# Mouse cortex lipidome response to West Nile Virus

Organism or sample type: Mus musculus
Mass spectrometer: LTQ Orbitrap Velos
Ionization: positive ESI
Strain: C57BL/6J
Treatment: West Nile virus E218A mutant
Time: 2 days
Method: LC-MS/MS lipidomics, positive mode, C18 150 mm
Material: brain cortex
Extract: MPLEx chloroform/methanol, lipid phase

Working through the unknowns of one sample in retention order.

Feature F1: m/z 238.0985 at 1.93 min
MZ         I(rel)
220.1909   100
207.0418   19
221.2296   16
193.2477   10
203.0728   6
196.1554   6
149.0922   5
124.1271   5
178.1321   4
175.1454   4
Ion formula C13H17ClNO+; adduct and structure open. A better scan would help confirm this. Much of the strong signal is not assigned to this ion.

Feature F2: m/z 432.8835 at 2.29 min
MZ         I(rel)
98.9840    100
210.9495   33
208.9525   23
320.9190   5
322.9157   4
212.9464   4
Likely inorganic or metal-containing ion.

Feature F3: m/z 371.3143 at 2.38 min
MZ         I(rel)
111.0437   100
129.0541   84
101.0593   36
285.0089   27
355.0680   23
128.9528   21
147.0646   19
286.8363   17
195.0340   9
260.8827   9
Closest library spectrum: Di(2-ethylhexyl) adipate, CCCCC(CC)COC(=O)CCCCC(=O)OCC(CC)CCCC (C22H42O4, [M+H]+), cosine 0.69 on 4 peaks; too weak to name it. No confident formula. Low-mass fragments fit 129.0541 C6H9O3+, 111.0437 C6H7O2+, 101.0593 C5H9O2+.

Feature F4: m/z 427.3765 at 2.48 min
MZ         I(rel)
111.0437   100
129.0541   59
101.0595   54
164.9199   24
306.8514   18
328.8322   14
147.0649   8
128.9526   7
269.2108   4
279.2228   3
Likely formula C26H50O4 ([M+H]+, ion C26H51O4+). Likely class: Fatty Acyls.
Fragment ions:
- 101.0595 C5H9O2+
- 111.0437 C6H7O2+
- 129.0541 C6H9O3+
- 147.0649 C6H11O4+
Structure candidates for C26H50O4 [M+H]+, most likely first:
- bis(8-methylnonyl) hexanedioate, CC(C)CCCCCCCOC(=O)CCCCC(=O)OCCCCCCCC(C)C 0.21
- didecyl hexanedioate, CCCCCCCCCCOC(=O)CCCCC(=O)OCCCCCCCCCC 0.08
- bis(5-methyl-2-propan-2-ylhexyl) hexanedioate, CC(C)CCC(COC(=O)CCCCC(=O)OCC(CCC(C)C)C(C)C)C(C)C 0.03
- not listed 0.68

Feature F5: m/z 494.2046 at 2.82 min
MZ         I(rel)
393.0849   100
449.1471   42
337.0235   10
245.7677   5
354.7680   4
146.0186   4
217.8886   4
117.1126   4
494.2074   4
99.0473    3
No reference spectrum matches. Formula candidates: C30H28N3O4+ (61% of fragment height). Neutral losses: C2H7N to 449.1471.

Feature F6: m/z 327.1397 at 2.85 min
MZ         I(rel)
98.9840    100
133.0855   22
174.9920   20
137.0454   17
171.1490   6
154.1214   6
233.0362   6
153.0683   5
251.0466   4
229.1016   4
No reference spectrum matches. No confident formula. Low-mass fragments fit 137.0454 C5H5N4O+, 133.0855 C6H13O3+.

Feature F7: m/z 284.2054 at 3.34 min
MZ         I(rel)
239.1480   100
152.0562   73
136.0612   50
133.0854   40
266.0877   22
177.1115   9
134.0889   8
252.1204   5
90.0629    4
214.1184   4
Tentative composition C12H30NO6+.

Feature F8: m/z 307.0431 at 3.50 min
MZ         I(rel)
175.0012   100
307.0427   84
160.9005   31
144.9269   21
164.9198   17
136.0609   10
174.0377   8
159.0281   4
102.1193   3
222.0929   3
Tentative composition C14H11O8+. A better scan would help confirm this.

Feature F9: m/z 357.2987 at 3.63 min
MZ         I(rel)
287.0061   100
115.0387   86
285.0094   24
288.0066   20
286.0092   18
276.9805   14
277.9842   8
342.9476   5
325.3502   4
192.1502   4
Tentative composition C21H41O4+. A better scan would help confirm this.

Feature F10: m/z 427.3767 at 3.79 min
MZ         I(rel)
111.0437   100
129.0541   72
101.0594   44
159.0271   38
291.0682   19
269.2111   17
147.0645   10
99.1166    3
Likely formula C26H50O4 ([M+H]+, ion C26H51O4+). Likely class: Fatty Acyls.
Fragment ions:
- 101.0594 C5H9O2+
- 111.0437 C6H7O2+
- 129.0541 C6H9O3+
- 147.0645 C6H11O4+
- 269.2111 C16H29O3+
Structure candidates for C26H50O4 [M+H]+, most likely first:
- bis(8-methylnonyl) hexanedioate, CC(C)CCCCCCCOC(=O)CCCCC(=O)OCCCCCCCC(C)C 0.21
- didecyl hexanedioate, CCCCCCCCCCOC(=O)CCCCC(=O)OCCCCCCCCCC 0.08
- bis(5-methyl-2-propan-2-ylhexyl) hexanedioate, CC(C)CCC(COC(=O)CCCCC(=O)OCC(CCC(C)C)C(C)C)C(C)C 0.03
- not listed 0.68

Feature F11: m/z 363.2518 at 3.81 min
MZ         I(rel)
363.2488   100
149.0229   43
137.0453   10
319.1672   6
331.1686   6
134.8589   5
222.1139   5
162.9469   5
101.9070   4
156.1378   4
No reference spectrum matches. No confident formula. Low-mass fragments fit 156.1378 C9H18NO+, 137.0453 C5H5N4O+.

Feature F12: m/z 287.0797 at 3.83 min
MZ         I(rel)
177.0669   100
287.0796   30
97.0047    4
Tentative composition C9H21O6P2+.
Fragment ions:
- 97.0047 CH6O3P+
- 177.0669 C7H14O3P+
- 287.0796 C9H21O6P2+ precursor
Structure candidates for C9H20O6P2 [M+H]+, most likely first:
- CCC1(COP(C)(=O)OC)COP(C)(=O)OC1 0.29
- not listed 0.71

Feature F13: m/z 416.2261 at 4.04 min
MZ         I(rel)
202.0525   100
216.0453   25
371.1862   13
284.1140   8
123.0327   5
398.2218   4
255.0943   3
Ion formula C20H34NO8+; adduct and structure open. A better scan would help confirm this. Much of the strong signal is not assigned to this ion.

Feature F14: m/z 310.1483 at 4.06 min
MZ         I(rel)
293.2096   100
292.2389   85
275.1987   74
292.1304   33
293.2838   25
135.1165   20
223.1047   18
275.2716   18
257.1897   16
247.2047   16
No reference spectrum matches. No confident formula. Low-mass fragments fit 135.1165 C10H15+.

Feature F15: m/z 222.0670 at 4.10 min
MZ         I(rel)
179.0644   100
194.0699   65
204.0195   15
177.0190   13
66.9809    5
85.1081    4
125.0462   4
Ion formula C12H13ClNO+; adduct and structure open. A better scan would help confirm this. Much of the strong signal is not assigned to this ion.

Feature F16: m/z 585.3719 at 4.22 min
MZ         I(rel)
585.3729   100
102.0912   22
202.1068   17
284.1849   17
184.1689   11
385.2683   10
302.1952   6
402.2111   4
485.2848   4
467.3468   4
Likely formula C30H52N2O9 ([M+H]+, ion C30H53N2O9+).
Fragment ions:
- 102.0912 C5H12NO+
- 184.1689 C11H22NO+
- 202.1068 C9H16NO4+
- 284.1849 C15H26NO4+
- 302.1952 C15H28NO5+
- 385.2683 C20H37N2O5+
- 402.2111 C19H32NO8+
- 467.3468 C26H47N2O5+
- 485.2848 C24H41N2O8+
- 585.3729 C30H53N2O9+ precursor

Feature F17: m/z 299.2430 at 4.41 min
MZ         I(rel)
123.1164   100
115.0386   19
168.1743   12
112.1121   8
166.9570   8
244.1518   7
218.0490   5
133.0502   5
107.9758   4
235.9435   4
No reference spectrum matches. No confident formula. Low-mass fragments fit 168.1743 C11H22N+, 112.1121 C7H14N+.

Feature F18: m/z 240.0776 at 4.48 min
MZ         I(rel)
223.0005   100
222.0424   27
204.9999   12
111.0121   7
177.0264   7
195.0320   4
Ion formula C12H15ClNO2+; adduct and structure open. A better scan would help confirm this. Much of the strong signal is not assigned to this ion.

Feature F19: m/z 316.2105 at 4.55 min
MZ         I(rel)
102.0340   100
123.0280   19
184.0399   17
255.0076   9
Likely formula C16H29NO5 ([M+H]+, ion C16H30NO5+). A better scan would help confirm this.
Fragment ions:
- 102.0340 C7H4N+
- 123.0280 C3H7O5+
Structure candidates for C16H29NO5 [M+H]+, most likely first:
- COC(=O)CCC(=O)OCCN1C(C)(C)CC(O)CC1(C)C 0.09
- CC1(C)CC(OC(=O)CCCC(=O)O)CC(C)(C)N1CCO (in silico) 0.03
- not listed 0.88

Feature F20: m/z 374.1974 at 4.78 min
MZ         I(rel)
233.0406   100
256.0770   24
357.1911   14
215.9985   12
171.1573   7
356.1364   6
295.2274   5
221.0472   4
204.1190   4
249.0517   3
Tentative composition C21H29ClN3O+. A better scan would help confirm this. Much of the strong signal is not assigned to this ion.

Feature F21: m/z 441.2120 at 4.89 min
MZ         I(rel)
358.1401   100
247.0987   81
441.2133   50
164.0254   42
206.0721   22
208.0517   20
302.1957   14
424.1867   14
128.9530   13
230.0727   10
Tentative composition C23H29N4O5+. A better scan would help confirm this.
Fragment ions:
- 206.0721 C15H10O+•
- 208.0517 C14H8O2+•
- 230.0727 C17H10O+•
- 247.0987 C17H13NO+•
- 358.1401 C18H20N3O5+ (loss of C5H9N)
- 424.1867 C23H26N3O5+ (loss of NH3)
- 441.2133 C23H29N4O5+ precursor

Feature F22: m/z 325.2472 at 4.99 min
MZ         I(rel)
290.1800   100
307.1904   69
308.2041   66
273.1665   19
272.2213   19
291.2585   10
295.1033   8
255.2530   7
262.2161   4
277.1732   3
Tentative composition C18H33N2O3+. Another ion of the same compound would help confirm this. Much of the strong signal is not assigned to this ion.

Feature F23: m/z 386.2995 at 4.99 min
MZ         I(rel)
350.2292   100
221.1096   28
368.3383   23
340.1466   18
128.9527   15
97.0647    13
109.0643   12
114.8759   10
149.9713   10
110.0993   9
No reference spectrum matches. No confident formula. Low-mass fragments fit 109.0643 C7H9O+, 97.0647 C6H9O+.

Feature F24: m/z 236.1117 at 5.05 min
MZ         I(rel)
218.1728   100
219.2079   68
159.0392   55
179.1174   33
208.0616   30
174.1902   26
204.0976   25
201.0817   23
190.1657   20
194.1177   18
Tentative composition C9H18NO6+. A better scan would help confirm this. Much of the strong signal is not assigned to this ion.

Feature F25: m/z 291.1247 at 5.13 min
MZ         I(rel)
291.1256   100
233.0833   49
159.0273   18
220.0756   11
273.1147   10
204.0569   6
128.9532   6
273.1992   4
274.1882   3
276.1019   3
Tentative composition C16H20ClN2O+. Another ion of the same compound would help confirm this.
Fragment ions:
- 204.0569 C12H11ClN+ (loss of C4H9NO)
- 220.0756 C12H13ClN2+•
- 233.0833 C13H14ClN2+ (loss of C3H6O)
- 273.1147 C16H18ClN2+ (loss of H2O)
- 291.1256 C16H20ClN2O+ precursor

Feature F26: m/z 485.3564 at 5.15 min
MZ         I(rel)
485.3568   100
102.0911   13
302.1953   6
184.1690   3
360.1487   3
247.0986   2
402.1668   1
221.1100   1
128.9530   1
[M+H]+ of C26H48N2O6; best candidate, uncertain: CC1(C)CC(OC(=O)CCC(=O)OC2CC(C)(C)N(CCO)C(C)(C)C2)CC(C)(C)N1CCO.
Fragment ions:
- 102.0911 C5H12NO+
- 184.1690 C11H22NO+
- 302.1953 C15H28NO5+
- 485.3568 C26H49N2O6+ precursor
Structure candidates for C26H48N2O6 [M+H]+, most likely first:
- CC1(C)CC(OC(=O)CCC(=O)OC2CC(C)(C)N(CCO)C(C)(C)C2)CC(C)(C)N1CCO 0.68
- CCON1C(C)(C)CC(OC(=O)CCC(=O)OC2CC(C)(C)N(OCC)C(C)(C)C2)CC1(C)C 0.04
- not listed 0.28

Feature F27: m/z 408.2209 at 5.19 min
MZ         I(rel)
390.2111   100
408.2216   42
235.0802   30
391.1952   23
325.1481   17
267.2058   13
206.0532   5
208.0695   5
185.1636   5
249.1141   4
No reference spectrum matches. No confident formula. Neutral losses: NH3 to 391.1952, H2O to 390.2111.

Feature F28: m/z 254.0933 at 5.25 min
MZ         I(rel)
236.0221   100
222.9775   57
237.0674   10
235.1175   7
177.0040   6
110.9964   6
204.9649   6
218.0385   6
Ion formula C13H17ClNO2+; adduct and structure open. A better scan would help confirm this. Much of the strong signal is not assigned to this ion.

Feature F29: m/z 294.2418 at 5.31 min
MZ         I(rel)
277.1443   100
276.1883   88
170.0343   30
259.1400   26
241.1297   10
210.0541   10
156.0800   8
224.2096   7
Ion formula C18H32NO2+; adduct and structure open. A better scan would help confirm this. Much of the strong signal is not assigned to this ion.

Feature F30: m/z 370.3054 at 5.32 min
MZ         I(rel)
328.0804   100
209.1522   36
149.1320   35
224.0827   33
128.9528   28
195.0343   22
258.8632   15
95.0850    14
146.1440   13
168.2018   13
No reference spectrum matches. No confident formula. Low-mass fragments fit 149.1320 C11H17+, 95.0850 C7H11+.

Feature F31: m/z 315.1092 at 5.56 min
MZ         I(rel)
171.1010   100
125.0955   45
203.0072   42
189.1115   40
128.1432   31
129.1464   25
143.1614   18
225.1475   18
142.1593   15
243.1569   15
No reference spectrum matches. No confident formula. Low-mass fragments fit 171.1010 C9H15O3+, 128.1432 C8H18N+, 125.0955 C8H13O+.

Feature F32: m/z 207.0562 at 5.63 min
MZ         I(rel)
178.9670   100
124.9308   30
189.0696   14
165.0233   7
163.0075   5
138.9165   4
Ion formula C12H12ClO+; adduct and structure open. A better scan would help confirm this. Much of the strong signal is not assigned to this ion.

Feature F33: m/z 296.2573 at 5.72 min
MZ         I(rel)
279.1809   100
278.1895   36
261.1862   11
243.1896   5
Tentative composition C18H34NO2+. Another ion of the same compound would help confirm this. Much of the strong signal is not assigned to this ion.

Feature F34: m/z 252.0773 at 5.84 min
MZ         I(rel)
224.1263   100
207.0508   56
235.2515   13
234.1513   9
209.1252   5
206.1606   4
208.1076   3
Ion formula C13H15ClNO2+; adduct and structure open. A better scan would help confirm this. Much of the strong signal is not assigned to this ion.
